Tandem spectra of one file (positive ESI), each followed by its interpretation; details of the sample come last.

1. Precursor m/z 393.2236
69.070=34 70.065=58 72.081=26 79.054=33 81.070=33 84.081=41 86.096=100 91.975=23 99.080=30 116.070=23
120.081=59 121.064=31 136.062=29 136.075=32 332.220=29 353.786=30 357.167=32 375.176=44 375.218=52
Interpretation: By mass alone: 120.081 C8H10N+, 99.080 C6H11O+, 86.096 C5H12N+, 84.081 C5H10N+, 81.070 C6H9+, 79.054 C6H7+, 72.081 C4H10N+, 70.065 C4H8N+, 69.070 C5H9+. Formula: undetermined. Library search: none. tR 207 s.

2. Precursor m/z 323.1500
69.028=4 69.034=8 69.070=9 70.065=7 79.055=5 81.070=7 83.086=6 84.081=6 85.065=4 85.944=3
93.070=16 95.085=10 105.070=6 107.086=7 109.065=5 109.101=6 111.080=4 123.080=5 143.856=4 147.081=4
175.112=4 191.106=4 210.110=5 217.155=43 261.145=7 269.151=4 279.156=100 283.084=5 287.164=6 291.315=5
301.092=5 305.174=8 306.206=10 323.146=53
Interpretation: By mass alone: 109.101 C8H13+, 109.065 C7H9O+, 107.086 C8H11+, 105.070 C8H9+, 95.085 C7H11+, 93.070 C7H9+, 84.081 C5H10N+, 83.086 C6H11+, 81.070 C6H9+, 79.055 C6H7+, 70.065 C4H8N+, 69.070 C5H9+, 69.034 C4H5O+. Formula: undetermined. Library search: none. tR 213 s.

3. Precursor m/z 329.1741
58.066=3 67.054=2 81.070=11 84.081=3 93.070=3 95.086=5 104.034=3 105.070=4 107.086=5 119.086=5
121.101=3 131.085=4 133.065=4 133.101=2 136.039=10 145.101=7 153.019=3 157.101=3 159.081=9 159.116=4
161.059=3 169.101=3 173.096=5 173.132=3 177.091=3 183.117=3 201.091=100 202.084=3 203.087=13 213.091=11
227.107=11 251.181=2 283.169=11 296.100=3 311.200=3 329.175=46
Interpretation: Likely formula C20H24O4 ([M+H]+, ion C20H25O4+). Class: Prenol lipids. Confidence 0.84. tR 239 s.
Assigned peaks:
81.070 C6H9+
95.086 C7H11+
107.086 C8H11+
119.086 C9H11+
145.101 C11H13+
159.081 C11H11O+
173.096 C12H13O+
201.091 C13H13O2+
213.091 C14H13O2+
227.107 C15H15O2+
283.169 C19H23O2+
329.175 precursor
Structure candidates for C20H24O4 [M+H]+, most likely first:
CC1OC(=O)c2cc3c(cc21)CCC1C(C)(C(=O)O)CCCC31C 0.10
not listed 0.90

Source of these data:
Source: Mus musculus
Acquired on: Q Exactive
Material: stool
Method: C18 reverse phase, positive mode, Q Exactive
Sleep: ad libitum
Treatment: BBS (control)
Strain: C57BL/6N
Latitude and longitude as deposited: 42.06 N, 87.67 W
Extract: methanol-water (1:1)
Time: surgery
Title: ONR Primary - Stool
